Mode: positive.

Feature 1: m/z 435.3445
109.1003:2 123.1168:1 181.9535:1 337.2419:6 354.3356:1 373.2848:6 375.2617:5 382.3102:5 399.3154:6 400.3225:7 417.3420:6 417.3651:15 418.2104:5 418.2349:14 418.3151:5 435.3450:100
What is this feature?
By mass alone: 123.1168 C9H15+, 109.1003 C8H13+. tR 3.3 min.

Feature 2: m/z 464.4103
74.0976:32 137.0947:2 165.0900:100[C10H13O2+] 179.1062:2 181.0227:1 184.0723:1 205.1207:2 341.0158:2 343.0175:2 423.3238:3 428.0200:1 429.0827:4 429.3700:88[C29H49O2+ loss of H2O + NH3] 431.0773:1 446.3770:2 447.1027:2 447.2826:22 447.3432:1 447.3764:4
What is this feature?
C29H54NO3+; most likely C29H50O3 as [M+NH4]+. No structure assigned. Estimated probability 0.74. tR 3.7 min.
Possible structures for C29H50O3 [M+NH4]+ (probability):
  Cc1c(C)c2c(c(C)c1O)CCC(C)(CCCC(C)CCCC(C)CCCC(C)(C)O)O2 (0.25)
  13-hydroxy-alpha-tocopherol, Cc1c(C)c2c(c(C)c1O)CCC(C)(CCCC(C)CCCC(C)CCCC(C)CO)O2 (0.09)
  Tocopherylquinone, CC1=C(C)C(=O)C(CCC(C)(O)CCCC(C)CCCC(C)CCCC(C)C)=C(C)C1=O (0.08)
  Cc1c(C)c2c(c(C)c1O)CCC(C)(CCCC(C)CCCC(C)CCC(O)C(C)C)O2 (0.05)
  Cc1c(C)c(O)c(C=CC(C)CCCC(C)CCCC(C)CCCC(C)(C)O)c(C)c1O (0.04)
  other (0.49)

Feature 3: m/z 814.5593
184.0731:10[C5H15NO4P+] 796.5457:17[C44H79NO9P+ loss of H2O] 814.5541:100[C44H81NO10P+ precursor]
Annotation?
Probably PC 36:4;O2, C44H80NO10P, as [M+H]+. Estimated probability 0.73. tR 3.9 min.

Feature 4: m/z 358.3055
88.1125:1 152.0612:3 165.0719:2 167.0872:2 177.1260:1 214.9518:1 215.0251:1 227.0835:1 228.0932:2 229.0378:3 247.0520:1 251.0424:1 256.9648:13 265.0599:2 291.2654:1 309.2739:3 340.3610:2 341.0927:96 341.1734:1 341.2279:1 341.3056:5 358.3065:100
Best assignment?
Best ion formula, uncertain: C22H41NNaO+. Another ion of the same compound would help confirm this. tR 3.9 min.

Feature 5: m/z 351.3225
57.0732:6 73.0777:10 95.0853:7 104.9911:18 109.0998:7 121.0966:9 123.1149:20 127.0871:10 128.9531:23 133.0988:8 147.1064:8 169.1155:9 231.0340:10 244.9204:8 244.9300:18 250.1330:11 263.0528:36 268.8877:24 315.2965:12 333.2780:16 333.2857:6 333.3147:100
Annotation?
By mass alone: 127.0871 C6H11N2O+, 121.0966 C4H13N2O2+, 95.0853 C7H11+. tR 4.0 min.

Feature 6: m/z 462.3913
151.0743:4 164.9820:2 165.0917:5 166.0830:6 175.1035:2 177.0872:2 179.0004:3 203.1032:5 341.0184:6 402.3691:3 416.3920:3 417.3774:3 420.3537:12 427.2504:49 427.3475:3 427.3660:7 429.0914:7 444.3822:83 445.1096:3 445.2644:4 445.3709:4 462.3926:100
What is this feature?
Mass differences fit H2O to 444.3822. By mass alone: 165.0917 C10H13O2+. tR 4.5 min.

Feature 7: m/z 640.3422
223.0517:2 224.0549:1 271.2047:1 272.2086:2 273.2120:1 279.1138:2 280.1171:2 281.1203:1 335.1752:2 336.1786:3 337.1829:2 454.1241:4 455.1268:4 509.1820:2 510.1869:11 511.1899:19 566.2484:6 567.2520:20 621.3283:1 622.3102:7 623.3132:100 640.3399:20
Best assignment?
Ranked ion formulas (unconfirmed): C37H48F2NO6+, score 0.10. tR 4.8 min.

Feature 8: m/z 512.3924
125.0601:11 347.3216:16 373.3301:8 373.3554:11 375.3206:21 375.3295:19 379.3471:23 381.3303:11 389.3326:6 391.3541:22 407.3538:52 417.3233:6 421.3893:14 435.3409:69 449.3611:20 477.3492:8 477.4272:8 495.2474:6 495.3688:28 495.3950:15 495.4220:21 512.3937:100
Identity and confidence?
Ion formula C29H54NO6+; adduct and structure open. A better scan would help confirm this. tR 5.1 min.

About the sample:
Source: Homo sapiens
Study design: Serum from people with fatty liver disease (NAFLD/NASH) was collected at baseline and after 1 and 12 months of subcutaneous leptin treatment. The study asks how the serum metabolome changes during leptin administration.
Material: serum
Method: positive mode QTOF
Clinical group: fatty liver disease (NAFLD)
Time: 12 months
Treatment: subcutaneous leptin
Study: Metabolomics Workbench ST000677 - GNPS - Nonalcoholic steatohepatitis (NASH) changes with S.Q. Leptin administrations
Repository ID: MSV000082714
